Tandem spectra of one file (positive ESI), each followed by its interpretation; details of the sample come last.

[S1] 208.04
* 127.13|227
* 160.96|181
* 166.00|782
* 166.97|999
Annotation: Reads as inorganic or metal-containing ion. This scan alone may not settle the call. (p = 0.78). Retention time: 1349 s.

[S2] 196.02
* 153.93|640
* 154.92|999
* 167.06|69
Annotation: Reads as inorganic or metal-containing ion. (p = 0.65). Retention time: 1344 s.

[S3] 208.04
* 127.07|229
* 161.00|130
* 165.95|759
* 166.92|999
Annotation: Reads as inorganic or metal-containing ion. This scan alone may not settle the call. (p = 0.78). Retention time: 1346 s.

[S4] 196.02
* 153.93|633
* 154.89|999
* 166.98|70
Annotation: Reads as inorganic or metal-containing ion. (p = 0.80). Retention time: 1332 s.

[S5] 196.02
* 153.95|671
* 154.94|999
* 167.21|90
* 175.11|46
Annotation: Reads as inorganic or metal-containing ion. This scan alone may not settle the call. (p = 0.78). Retention time: 1339 s.

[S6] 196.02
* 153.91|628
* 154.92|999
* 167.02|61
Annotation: Reads as inorganic or metal-containing ion. This scan alone may not settle the call. (p = 0.77). Retention time: 1338 s.

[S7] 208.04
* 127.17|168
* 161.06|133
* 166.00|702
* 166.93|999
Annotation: Reads as inorganic or metal-containing ion. This scan alone may not settle the call. (p = 0.78). Retention time: 1334 s.

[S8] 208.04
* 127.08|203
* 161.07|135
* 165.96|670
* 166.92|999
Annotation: Reads as inorganic or metal-containing ion. This scan alone may not settle the call. (p = 0.78). Retention time: 1342 s.

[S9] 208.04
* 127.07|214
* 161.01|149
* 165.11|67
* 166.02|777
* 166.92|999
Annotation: Reads as inorganic or metal-containing ion. This scan alone may not settle the call. (p = 0.76). Retention time: 1340 s.

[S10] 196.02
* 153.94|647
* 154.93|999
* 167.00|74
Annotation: Reads as inorganic or metal-containing ion. This scan alone may not settle the call. (p = 0.78). Retention time: 1348 s.

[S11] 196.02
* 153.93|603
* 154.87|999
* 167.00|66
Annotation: Reads as inorganic or metal-containing ion. (p = 0.65). Retention time: 1331 s.

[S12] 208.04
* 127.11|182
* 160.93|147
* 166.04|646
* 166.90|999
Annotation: Reads as inorganic or metal-containing ion. This scan alone may not settle the call. (p = 0.77). Retention time: 1344 s.

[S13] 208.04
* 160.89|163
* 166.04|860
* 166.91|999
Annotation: Reads as inorganic or metal-containing ion. This scan alone may not settle the call. (p = 0.78). Retention time: 1333 s.

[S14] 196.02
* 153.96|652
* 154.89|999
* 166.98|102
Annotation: Reads as inorganic or metal-containing ion. (p = 0.65). Retention time: 1345 s.

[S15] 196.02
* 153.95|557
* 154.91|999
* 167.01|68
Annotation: Reads as inorganic or metal-containing ion. (p = 0.65). Retention time: 1334 s.

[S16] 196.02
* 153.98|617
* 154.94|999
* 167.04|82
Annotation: Reads as inorganic or metal-containing ion. (p = 0.80). Retention time: 1336 s.

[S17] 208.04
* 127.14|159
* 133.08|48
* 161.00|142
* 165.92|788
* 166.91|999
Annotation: Reads as inorganic or metal-containing ion. This scan alone may not settle the call. (p = 0.75). Retention time: 1337 s.

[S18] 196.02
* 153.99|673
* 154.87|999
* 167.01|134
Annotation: Reads as inorganic or metal-containing ion. This scan alone may not settle the call. (p = 0.65). Retention time: 1347 s.

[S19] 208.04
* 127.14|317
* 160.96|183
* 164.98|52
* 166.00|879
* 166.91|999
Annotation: Reads as inorganic or metal-containing ion. This scan alone may not settle the call. (p = 0.76). Retention time: 1343 s.

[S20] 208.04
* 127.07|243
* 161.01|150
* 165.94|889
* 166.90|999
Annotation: Reads as inorganic or metal-containing ion. This scan alone may not settle the call. (p = 0.78). Retention time: 1331 s.

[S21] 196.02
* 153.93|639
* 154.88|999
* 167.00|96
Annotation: Reads as inorganic or metal-containing ion. This scan alone may not settle the call. (p = 0.78). Retention time: 1343 s.

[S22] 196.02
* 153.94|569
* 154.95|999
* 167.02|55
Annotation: Reads as inorganic or metal-containing ion. This scan alone may not settle the call. (p = 0.78). Retention time: 1342 s.

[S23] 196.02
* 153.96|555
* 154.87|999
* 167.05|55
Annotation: Reads as inorganic or metal-containing ion. (p = 0.65). Retention time: 1337 s.

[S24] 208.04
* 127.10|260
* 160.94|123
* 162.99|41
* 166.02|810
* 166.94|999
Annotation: Reads as inorganic or metal-containing ion. This scan alone may not settle the call. (p = 0.78). Retention time: 1345 s.

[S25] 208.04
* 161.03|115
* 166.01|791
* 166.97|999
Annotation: Reads as inorganic or metal-containing ion. This scan alone may not settle the call. (p = 0.76). Retention time: 1339 s.

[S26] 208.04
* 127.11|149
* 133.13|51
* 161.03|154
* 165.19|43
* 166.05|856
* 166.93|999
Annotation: Reads as inorganic or metal-containing ion. This scan alone may not settle the call. (p = 0.76). Retention time: 1332 s.

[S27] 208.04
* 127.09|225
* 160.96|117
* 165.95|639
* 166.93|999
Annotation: Reads as inorganic or metal-containing ion. (p = 0.80). Retention time: 1336 s.

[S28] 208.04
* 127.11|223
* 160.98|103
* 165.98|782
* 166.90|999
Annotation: Reads as inorganic or metal-containing ion. (p = 0.80). Retention time: 1338 s.

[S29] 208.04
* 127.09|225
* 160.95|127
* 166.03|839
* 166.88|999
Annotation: Reads as inorganic or metal-containing ion. This scan alone may not settle the call. (p = 0.78). Retention time: 1348 s.

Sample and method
Sample origin: Thalassiosira pseudonana
Mass spectrometer: Thermo Scientific LTQ FT Ultra
Extract: 90:10 water:acetonitrile
Method: reverse phase LC, LTQ FT Ultra, ESI positive
Title: MetaboLights MTBLS144 - GNPS Dissolved organic matter produced by Thalassiosira pseudonana
Keywords: Thalassiosira pseudonana
